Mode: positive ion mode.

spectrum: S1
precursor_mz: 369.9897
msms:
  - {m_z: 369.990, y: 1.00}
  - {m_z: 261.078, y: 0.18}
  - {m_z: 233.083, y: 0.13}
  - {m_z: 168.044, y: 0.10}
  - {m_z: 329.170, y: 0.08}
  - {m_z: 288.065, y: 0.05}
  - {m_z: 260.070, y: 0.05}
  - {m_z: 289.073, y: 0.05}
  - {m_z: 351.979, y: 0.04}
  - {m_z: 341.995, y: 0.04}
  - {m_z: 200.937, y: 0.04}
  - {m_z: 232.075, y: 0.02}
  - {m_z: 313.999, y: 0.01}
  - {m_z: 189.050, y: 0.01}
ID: Losses from the precursor: H2O to 351.979, CO to 341.995. RT = 8.8 min

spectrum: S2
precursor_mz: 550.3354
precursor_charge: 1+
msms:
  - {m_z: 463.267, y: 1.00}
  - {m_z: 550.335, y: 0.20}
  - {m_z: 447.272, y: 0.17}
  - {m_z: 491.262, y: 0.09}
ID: A weak lead: LDGTS 18:3;O2, C28H49NO8, [M+Na]+. This ion alone may not settle the call. Confidence 0.69. RT = 8.8 min.
Peak assignments: 550.335 precursor | 491.262 C25H40NaO8+ (loss of C3H9N) | 463.267 C24H40NaO7+ (loss of C4H9NO) | 447.272 C24H40NaO6+ (loss of C4H9NO2)

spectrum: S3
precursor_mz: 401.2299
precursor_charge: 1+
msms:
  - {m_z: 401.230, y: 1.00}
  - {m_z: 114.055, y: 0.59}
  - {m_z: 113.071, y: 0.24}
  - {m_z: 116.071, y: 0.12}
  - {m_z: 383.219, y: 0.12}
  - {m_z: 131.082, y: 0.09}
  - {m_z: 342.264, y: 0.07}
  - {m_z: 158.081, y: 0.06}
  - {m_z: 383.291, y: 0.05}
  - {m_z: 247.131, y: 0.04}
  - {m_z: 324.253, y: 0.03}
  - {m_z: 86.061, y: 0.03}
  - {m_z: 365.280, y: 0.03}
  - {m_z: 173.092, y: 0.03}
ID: Best ion formula, uncertain: C22H34NaO5+. This spectrum alone may not be enough to confirm it. RT = 8.9 min

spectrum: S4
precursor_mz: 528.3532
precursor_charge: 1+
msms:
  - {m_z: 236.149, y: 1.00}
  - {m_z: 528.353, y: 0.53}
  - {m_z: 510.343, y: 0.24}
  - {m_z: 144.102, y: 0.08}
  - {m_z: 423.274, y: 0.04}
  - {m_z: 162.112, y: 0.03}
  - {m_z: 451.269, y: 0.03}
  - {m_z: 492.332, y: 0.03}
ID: A weak lead: LDGTS 18:3;O2, C28H49NO8, [M+H]+. Confidence 0.74. RT = 8.9 min.
Peak assignments: 528.353 precursor | 510.343 C28H48NO7+ (loss of H2O) | 236.149 C10H22NO5+ | 144.102 C7H14NO2+

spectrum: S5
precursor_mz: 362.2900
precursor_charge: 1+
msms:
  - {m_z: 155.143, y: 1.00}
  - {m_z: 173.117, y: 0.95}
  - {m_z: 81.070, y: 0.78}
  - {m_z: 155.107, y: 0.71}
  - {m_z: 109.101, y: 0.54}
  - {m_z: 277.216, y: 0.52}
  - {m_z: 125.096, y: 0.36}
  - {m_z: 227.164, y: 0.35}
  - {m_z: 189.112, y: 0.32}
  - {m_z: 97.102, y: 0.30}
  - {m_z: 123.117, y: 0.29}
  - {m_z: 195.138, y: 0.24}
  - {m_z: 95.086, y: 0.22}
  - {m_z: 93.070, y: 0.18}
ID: A weak lead: FA 19:1;O3, C19H36O5, [M+NH4]+. Confidence 0.69. RT = 8.9 min.
Peak assignments: 277.216 C18H29O2+ (loss of CH11NO3) | 195.138 C12H19O2+ (loss of C7H21NO3) | 189.112 C9H17O4+ (loss of C10H23NO) | 173.117 C9H17O3+ (loss of C10H23NO2) | 155.143 C10H19O+ | 155.107 C9H15O2+ | 125.096 C8H13O+ | 123.117 C9H15+ | 109.101 C8H13+ | 97.102 C7H13+ | 95.086 C7H11+ | 93.070 C7H9+ | 81.070 C6H9+

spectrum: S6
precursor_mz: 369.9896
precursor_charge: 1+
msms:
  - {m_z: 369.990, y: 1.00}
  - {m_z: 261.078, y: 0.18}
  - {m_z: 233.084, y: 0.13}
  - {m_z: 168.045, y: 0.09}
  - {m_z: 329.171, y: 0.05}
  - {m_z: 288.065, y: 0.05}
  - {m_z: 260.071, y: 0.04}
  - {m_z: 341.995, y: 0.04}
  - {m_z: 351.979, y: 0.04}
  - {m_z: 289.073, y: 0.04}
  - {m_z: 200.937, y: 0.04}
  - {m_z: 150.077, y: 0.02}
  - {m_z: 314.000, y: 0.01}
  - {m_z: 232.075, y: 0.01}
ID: Losses from the precursor: H2O to 351.979, CO to 341.995. By mass alone: 150.077 C6H8N5+. RT = 8.9 min

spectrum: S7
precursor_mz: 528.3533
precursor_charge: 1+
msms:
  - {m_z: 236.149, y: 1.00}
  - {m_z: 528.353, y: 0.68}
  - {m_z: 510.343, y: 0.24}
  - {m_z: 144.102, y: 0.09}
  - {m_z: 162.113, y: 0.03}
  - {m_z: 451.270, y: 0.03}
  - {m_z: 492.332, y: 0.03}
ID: A weak lead: LDGTS 18:3;O2, C28H49NO8, [M+H]+. Confidence 0.74. RT = 9.0 min.
Peak assignments: 528.353 precursor | 510.343 C28H48NO7+ (loss of H2O) | 236.149 C10H22NO5+ | 144.102 C7H14NO2+

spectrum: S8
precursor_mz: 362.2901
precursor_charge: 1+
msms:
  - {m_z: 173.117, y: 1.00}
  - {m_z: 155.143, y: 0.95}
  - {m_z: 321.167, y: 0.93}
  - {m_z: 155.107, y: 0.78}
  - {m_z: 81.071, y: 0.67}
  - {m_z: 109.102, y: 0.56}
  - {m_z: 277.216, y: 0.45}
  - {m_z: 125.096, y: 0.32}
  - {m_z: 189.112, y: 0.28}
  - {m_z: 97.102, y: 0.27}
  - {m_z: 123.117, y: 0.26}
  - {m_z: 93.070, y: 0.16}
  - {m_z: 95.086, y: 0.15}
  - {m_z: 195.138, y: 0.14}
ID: A weak lead: FA 19:1;O3, C19H36O5, [M+NH4]+. Confidence 0.68. RT = 9.0 min.
Peak assignments: 277.216 C18H29O2+ (loss of CH11NO3) | 195.138 C12H19O2+ (loss of C7H21NO3) | 189.112 C9H17O4+ (loss of C10H23NO) | 173.117 C9H17O3+ (loss of C10H23NO2) | 155.143 C10H19O+ | 155.107 C9H15O2+ | 125.096 C8H13O+ | 123.117 C9H15+ | 109.102 C8H13+ | 97.102 C7H13+ | 95.086 C7H11+ | 93.070 C7H9+ | 81.071 C6H9+

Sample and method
Source given for the study: environmental samples
Mass spectrometer: Q Exactive
Preparation in this study: Seawater solid-phase extraction on PPL cartridges, analysed by untargeted LC-MS/MS on a Q Exactive.
Sample: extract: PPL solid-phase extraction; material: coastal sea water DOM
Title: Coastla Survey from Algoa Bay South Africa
